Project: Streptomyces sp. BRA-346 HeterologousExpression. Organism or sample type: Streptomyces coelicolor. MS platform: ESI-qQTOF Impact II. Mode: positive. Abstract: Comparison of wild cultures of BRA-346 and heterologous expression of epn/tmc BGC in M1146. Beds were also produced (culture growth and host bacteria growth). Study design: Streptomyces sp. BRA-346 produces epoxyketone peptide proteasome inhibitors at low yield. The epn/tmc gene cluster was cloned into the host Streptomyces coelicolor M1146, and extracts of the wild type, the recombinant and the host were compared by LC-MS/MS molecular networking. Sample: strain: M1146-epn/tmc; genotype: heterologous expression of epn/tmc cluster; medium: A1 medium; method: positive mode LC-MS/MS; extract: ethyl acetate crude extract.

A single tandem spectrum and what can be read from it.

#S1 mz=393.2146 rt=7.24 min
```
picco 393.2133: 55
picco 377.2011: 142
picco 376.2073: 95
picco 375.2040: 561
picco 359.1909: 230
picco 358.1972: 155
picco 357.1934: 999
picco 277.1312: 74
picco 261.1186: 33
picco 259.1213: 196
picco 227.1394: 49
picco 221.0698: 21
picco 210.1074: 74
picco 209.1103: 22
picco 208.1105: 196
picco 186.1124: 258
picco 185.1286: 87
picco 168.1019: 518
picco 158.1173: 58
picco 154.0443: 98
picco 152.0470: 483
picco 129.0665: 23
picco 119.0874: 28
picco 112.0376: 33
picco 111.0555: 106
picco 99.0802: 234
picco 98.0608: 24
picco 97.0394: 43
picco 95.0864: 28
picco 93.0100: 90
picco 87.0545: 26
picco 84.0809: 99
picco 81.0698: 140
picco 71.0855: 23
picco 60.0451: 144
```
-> Neutral losses: H2O to 375.2040, 2 H2O to 357.1934. Small ions: 111.0555 C5H7N2O+, 84.0809 C5H10N+, 81.0698 C6H9+, 60.0451 C2H6NO+.
